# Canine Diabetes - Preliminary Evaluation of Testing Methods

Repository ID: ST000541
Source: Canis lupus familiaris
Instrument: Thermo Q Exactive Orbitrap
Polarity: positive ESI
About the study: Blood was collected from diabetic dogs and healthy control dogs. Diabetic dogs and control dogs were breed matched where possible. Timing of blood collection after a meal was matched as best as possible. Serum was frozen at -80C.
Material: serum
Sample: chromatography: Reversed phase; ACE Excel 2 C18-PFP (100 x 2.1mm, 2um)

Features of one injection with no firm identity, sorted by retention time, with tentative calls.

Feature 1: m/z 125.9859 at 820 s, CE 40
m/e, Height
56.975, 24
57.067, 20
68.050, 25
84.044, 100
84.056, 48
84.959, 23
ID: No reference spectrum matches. No formula scored well. The spectrum may be mixed.

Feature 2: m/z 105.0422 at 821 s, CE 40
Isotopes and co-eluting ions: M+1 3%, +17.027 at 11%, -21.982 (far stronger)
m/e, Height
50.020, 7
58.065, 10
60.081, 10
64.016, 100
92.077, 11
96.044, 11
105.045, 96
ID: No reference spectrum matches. No formula scored well.

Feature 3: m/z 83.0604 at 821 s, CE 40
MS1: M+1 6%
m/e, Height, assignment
56.050, 34, C3H6N+ (HCN lost)
61.914, 14, 
74.517, 13, 
83.061, 100, C4H7N2+ precursor
ID: Composition C4H7N2+; not identified further. A better scan would help confirm this. Estimated probability 0.98.
Candidates for C4H6N2 [M+H]+, with the chance of each: Fomepizole, Cc1cn[nH]c1 0.19; 1-Methylimidazole, Cn1ccnc1 0.04; none of these 0.77

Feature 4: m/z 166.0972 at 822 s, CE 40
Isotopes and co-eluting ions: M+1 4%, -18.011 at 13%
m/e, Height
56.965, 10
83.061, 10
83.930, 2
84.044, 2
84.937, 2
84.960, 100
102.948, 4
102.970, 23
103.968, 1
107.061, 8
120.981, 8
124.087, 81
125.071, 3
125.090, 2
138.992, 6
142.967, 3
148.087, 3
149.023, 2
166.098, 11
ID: Tentative composition C8H12N3O+. The call may need more than this one scan. Some main peaks are unassigned, so the spectrum may be mixed.

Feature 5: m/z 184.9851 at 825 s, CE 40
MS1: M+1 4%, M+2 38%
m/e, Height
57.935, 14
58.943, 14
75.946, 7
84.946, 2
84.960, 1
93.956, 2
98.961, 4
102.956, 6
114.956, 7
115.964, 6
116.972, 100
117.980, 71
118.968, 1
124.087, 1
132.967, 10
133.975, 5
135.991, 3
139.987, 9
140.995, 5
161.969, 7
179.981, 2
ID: Likely inorganic or metal-containing ion. Estimated probability 0.80.

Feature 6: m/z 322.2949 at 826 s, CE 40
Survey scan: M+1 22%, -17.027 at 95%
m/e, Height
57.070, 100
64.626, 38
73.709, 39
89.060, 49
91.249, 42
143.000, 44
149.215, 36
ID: Composition C17H40NO4+; not identified further. A better scan would help confirm this. Some main peaks are unassigned, so the spectrum may be mixed.

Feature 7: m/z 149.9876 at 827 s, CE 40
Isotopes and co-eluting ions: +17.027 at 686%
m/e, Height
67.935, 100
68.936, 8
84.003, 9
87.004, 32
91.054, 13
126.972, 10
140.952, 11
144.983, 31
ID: Likely inorganic or metal-containing ion. Estimated probability 0.80.

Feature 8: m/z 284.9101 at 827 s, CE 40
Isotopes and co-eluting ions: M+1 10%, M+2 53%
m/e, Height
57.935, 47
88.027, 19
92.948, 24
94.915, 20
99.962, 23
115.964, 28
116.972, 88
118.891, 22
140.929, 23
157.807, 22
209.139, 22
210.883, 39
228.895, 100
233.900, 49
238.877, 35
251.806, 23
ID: Likely inorganic or metal-containing ion. Estimated probability 0.65.

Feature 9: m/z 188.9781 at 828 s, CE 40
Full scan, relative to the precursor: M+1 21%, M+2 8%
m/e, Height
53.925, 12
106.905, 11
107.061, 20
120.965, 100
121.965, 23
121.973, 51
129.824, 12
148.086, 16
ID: Likely inorganic or metal-containing ion. Estimated probability 0.80.

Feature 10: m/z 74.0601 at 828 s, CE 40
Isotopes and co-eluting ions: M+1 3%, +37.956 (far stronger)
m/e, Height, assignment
56.050, 38, C3H6N+ (H2O lost)
57.034, 8, C3H5O+ (NH3 lost)
57.070, 1, 
58.029, 1, 
74.060, 100, C3H8NO+ precursor
ID: Composition C3H8NO+; not identified further. A better scan would help confirm this. Estimated probability 0.98.
Candidates for C3H7NO [M+H]+, with the chance of each: Propanamide, CCC(N)=O 0.14; N-Methylacetamide, CNC(C)=O 0.11; 2-aminoprop-2-en-1-ol, C=C(N)CO 0.09; Aminoacetone, CC(=O)CN 0.08; Acetone oxime, CC(C)=NO 0.05; none of these 0.53

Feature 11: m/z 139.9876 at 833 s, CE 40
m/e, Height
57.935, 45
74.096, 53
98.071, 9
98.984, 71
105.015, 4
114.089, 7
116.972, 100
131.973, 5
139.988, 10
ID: Likely inorganic or metal-containing ion. Estimated probability 0.80. The spectrum may be mixed.

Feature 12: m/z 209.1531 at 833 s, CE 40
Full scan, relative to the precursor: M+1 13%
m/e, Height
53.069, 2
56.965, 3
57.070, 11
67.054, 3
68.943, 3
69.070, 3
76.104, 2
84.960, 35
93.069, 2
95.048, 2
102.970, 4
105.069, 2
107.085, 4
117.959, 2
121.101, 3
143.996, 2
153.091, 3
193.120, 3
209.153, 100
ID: Tentative composition C13H21O2+.

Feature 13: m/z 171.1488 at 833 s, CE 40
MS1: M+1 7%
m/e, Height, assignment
50.011, 8, 
55.055, 46, C4H7+ (C5H12N2O lost)
60.080, 9, 
62.039, 9, 
62.082, 8, 
69.070, 17, C5H9+ (C4H10N2O lost)
71.929, 13, 
72.044, 100, C3H6NO+ (C6H13N lost)
83.086, 18, C6H11+ (C3H8N2O lost)
89.071, 44, C3H9N2O+ (C6H10 lost)
89.940, 21, 
107.950, 12, 
125.961, 47, 
130.967, 19, 
148.977, 94, 
150.143, 9, 
171.149, 41, C9H19N2O+ precursor
ID: [M+H]+ of C9H18N2O; a weak lead is 3-Cyclohexyl-1,1-dimethylurea, CN(C)C(=O)NC1CCCCC1 or something close to it. Estimated probability 0.63.
Candidates for C9H18N2O [M+H]+, with the chance of each: 3-Cyclohexyl-1,1-dimethylurea, CN(C)C(=O)NC1CCCCC1 0.42; none of these 0.58

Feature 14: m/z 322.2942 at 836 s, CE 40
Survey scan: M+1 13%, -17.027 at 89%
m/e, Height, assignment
57.070, 100, C4H9+
71.086, 45, C5H11+
89.060, 43, 
92.076, 44, 
130.029, 21, 
165.112, 27, C7H17O4+ (C10H23N lost)
184.778, 20, 
ID: Tentative composition C17H40NO4+. Estimated probability 0.71.
Candidates for C17H36O4 [M+NH4]+, with the chance of each: 2-[2-(2-undecoxyethoxy)ethoxy]ethanol, CCCCCCCCCCCOCCOCCOCCO 0.22; none of these 0.78

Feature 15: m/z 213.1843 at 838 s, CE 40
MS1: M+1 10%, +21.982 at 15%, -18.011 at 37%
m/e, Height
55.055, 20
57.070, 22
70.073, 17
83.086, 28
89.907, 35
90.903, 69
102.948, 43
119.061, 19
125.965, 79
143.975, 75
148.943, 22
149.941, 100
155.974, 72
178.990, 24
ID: Likely inorganic or metal-containing ion. A better scan would help confirm this. Estimated probability 0.78.

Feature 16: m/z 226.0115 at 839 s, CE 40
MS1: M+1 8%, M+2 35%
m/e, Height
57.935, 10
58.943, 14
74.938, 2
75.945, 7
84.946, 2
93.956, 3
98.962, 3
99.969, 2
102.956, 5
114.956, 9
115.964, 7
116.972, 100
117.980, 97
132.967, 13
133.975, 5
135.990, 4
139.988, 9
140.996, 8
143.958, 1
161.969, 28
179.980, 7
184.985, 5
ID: Likely inorganic or metal-containing ion. Estimated probability 0.80.

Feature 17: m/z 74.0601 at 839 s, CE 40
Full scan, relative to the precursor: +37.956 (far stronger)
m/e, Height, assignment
56.050, 40, C3H6N+ (H2O lost)
57.034, 9, C3H5O+ (NH3 lost)
57.070, 1, 
70.059, 1, 
74.060, 100, C3H8NO+ precursor
ID: C3H8NO+; most likely C3H7NO as [M+H]+. No structure assigned. A better scan would help confirm this. Estimated probability 0.85.
Candidates for C3H7NO [M+H]+, with the chance of each: Aminoacetone, CC(=O)CN 0.46; none of these 0.54

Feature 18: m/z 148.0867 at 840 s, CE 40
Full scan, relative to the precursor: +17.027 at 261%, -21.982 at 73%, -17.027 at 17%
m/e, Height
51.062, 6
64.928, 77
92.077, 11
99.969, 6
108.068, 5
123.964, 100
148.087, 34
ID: Likely inorganic or metal-containing ion. Estimated probability 0.80.

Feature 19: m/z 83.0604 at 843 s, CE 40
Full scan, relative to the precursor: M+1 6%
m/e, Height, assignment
56.050, 58, C3H6N+ (HCN lost)
64.745, 11, 
83.060, 100, C4H7N2+ precursor
ID: Composition C4H7N2+; not identified further. A better scan would help confirm this. Estimated probability 0.98.
Candidates for C4H6N2 [M+H]+, with the chance of each: Fomepizole, Cc1cn[nH]c1 0.24; 2-(aziridin-1-yl)acetonitrile, N#CCN1CC1 0.04; 4-methylimidazole, Cc1cnc[nH]1 0.03; 2-aminobut-3-enenitrile, C=CC(N)C#N 0.03; none of these 0.66

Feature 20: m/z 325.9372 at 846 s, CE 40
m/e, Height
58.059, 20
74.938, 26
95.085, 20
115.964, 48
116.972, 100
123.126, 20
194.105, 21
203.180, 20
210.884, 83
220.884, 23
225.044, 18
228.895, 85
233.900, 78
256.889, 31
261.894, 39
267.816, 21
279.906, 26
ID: Likely inorganic or metal-containing ion. Estimated probability 0.80.

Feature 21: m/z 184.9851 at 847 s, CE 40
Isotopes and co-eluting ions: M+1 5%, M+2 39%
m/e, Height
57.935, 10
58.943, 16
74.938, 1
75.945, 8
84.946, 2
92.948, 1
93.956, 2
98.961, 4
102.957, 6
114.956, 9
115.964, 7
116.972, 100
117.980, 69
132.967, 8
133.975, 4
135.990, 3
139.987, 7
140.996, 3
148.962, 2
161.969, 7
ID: Likely inorganic or metal-containing ion. Estimated probability 0.80.

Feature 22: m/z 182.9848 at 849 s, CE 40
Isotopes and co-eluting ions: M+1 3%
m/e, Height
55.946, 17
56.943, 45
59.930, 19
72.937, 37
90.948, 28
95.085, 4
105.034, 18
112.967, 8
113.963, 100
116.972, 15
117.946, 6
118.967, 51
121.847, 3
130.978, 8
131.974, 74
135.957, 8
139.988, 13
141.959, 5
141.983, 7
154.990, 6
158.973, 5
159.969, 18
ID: Likely inorganic or metal-containing ion. Estimated probability 0.80.
